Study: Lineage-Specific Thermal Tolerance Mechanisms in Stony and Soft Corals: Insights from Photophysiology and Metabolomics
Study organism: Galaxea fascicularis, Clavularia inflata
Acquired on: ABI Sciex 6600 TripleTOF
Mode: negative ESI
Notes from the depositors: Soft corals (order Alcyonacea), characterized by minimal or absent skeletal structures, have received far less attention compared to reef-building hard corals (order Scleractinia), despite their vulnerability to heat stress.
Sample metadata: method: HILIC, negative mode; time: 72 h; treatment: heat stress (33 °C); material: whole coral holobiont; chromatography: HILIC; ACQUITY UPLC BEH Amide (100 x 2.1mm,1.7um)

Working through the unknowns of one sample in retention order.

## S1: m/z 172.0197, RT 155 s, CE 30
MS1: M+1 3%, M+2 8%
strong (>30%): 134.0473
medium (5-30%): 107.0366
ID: Tentative composition C5H5ClN5-. The selected precursor is its M+2 isotope peak. Confidence 0.71.

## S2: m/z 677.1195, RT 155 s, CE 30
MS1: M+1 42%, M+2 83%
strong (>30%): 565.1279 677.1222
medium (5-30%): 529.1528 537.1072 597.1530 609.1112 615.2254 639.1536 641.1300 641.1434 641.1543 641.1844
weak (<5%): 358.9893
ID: Precursor loses HCl to 641.1434, HPO3 to 597.1530. No confident formula. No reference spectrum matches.

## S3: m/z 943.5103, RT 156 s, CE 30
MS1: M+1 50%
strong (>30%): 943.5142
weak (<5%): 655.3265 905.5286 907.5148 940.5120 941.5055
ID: Tentative composition C48H80O16P-.

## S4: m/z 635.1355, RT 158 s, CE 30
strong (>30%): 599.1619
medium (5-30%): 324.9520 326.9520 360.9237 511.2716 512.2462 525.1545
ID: Precursor loses HCl to 599.1619. Candidate ion formulas, none certain: C26H32ClO16- (score 0.09, explains 80%). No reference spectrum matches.

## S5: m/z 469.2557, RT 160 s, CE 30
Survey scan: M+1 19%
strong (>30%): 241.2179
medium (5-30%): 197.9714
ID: Likely the lipid LPG 15:0 (C21H43O9P, [M-H]-). This scan alone may not settle the call. Confidence 0.77.
Fragment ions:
241.2179 = C15H29O2-

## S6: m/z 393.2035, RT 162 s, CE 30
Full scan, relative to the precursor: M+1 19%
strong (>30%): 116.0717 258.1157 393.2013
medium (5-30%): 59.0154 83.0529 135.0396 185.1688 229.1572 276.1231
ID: C20H29N2O6-; most likely C20H30N2O6 as [M-H]-. No structure assigned. Class: Carboxylic acids and derivatives. Confidence 0.90.
Fragment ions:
116.0717 = C5H10NO2-
135.0396 = C3H7N2O4-
276.1231 = C15H18NO4-
393.2013 = C20H29N2O6- precursor

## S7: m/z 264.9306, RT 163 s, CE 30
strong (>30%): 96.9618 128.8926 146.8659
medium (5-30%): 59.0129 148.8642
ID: Likely inorganic or metal-containing ion. This scan alone may not settle the call. Confidence 0.78. The spectrum may be mixed.

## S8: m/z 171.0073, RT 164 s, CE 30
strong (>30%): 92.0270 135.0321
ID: Composition C5H4ClN4O-; not identified further. Confidence 1.00. The spectrum may be mixed.
Fragment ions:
135.0321 = C5H3N4O- (HCl lost)
Possible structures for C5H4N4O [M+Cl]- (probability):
Hypoxanthine, Oc1ncnc2nc[nH]c12, p=30%
not listed, p=70%

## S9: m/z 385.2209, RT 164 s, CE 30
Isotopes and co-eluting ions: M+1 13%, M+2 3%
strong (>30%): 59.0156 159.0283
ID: Tentative composition C20H33O7-. Another ion of the same compound would help confirm this. Some main peaks are unassigned, so the spectrum may be mixed.

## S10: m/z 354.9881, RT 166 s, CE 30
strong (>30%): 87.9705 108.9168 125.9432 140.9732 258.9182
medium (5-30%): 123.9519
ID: Candidate ion formulas, none certain: C14H10BrF2N2O2- (score 0.34, explains 85%); C17H9BrFN2O- (score 0.32, explains 85%). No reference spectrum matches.

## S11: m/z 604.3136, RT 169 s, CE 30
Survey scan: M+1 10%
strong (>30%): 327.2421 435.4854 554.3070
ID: A weak lead: LPE O-20:2, C25H50NO6P, [M+CF3COO]-. Another ion of the same compound would help confirm this. Confidence 0.51.

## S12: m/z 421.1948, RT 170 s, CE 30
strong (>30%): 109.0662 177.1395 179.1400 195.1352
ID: Tentative composition C21H29N2O7-. Another ion of the same compound would help confirm this. Confidence 0.64.
Fragment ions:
109.0662 = C7H9O-
177.1395 = C11H17N2-
179.1400 = C7H19N2O3-
195.1352 = C7H19N2O4-

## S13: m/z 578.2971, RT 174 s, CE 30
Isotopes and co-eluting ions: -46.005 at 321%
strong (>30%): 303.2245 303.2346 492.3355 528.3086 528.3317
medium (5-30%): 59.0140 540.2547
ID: Tentative composition C28H50ClNO7P-. Class: Glycerophospholipids. This scan alone may not settle the call. Confidence 0.78.
Fragment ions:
59.0140 = C2H3O2-
303.2346 = C20H31O2-

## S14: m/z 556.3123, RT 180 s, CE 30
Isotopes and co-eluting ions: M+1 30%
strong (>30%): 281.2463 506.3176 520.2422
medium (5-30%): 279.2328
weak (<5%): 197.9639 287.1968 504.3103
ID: Composition C26H52ClNO7P-; not identified further. This scan alone may not settle the call. Some main peaks are unassigned, so the spectrum may be mixed.

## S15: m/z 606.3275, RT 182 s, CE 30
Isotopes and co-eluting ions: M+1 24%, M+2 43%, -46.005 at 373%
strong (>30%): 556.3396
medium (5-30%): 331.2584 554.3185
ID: Candidate ion formulas, none certain: C29H54NO8P2- (score 0.37, explains 85%). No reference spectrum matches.

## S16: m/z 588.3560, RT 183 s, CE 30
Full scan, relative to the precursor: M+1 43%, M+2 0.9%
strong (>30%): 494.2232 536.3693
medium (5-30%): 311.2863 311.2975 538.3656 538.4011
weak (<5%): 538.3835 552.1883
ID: A weak lead: LPC 20:0, C28H58NO7P, [M+Cl]-. The selected precursor is its M+2 isotope peak. Confidence 0.59.

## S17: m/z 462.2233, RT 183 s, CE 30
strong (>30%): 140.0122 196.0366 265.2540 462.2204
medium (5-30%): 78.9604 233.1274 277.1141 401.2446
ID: Candidate ion formulas, none certain: C21H37NO8P- (score 0.63, explains 100%). The first would be C21H38NO8P as [M-H]-. Assuming C21H37NO8P-: fragments: 265.2540 C18H33O-, 196.0366 C5H11NO5P-, 140.0122 C2H7NO4P-, 78.9604 O3P-. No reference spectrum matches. The spectrum may be mixed.

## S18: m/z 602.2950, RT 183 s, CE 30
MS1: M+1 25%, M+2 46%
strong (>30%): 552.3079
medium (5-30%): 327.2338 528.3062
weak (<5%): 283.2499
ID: A weak lead: LPC 22:6, C30H50NO7P, [M+Cl]-. Confidence 0.54.
Fragment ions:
327.2338 = C22H31O2-

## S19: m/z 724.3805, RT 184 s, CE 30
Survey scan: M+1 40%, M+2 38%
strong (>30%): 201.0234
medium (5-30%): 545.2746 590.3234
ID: Candidate ion formulas, none certain: C37H59NO11P- (score 0.44, explains 100%). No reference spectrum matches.

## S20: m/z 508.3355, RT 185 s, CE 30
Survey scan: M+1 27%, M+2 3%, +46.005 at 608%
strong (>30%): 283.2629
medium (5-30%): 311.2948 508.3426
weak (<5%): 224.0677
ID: A weak lead: LPE 20:0, C25H52NO7P, [M-H]-. Confidence 0.57.
Fragment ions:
224.0677 = C7H15NO5P-
283.2629 = C18H35O2-
311.2948 = C20H39O2-
508.3426 = C25H51NO7P- precursor

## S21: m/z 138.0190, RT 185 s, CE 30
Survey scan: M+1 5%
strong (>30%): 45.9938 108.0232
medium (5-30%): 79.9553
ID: Composition C6H4NO3-; not identified further. This scan alone may not settle the call. Some main peaks are unassigned, so the spectrum may be mixed.

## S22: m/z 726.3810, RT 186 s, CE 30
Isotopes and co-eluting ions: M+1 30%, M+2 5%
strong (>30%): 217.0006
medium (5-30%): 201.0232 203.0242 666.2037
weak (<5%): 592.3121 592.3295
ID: Candidate ion formulas, none certain: C37H60NO11S- (score 0.10, explains 87%). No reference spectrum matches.

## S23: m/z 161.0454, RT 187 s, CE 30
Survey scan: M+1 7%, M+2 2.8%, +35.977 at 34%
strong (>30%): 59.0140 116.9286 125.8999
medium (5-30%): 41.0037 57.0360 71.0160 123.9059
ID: Tentative composition C6H9O5-. This spectrum alone may not be enough to confirm it. Some main peaks are unassigned, so the spectrum may be mixed.

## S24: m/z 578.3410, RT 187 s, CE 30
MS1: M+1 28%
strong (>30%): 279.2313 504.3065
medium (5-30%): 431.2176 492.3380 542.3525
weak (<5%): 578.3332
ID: Likely the lipid LPC 18:2 (C26H50NO7P, [M+CH3COO]-). Confidence 0.70.
Fragment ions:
279.2313 = C18H31O2-
431.2176 = C21H36O7P-
504.3065 = C25H47NO7P- (C3H6O2 lost)

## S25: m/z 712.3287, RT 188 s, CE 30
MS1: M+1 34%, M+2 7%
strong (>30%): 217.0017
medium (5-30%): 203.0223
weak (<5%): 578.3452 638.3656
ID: Candidate ion formulas, none certain: C35H54NO12S- (score 0.10, explains 96%). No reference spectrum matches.
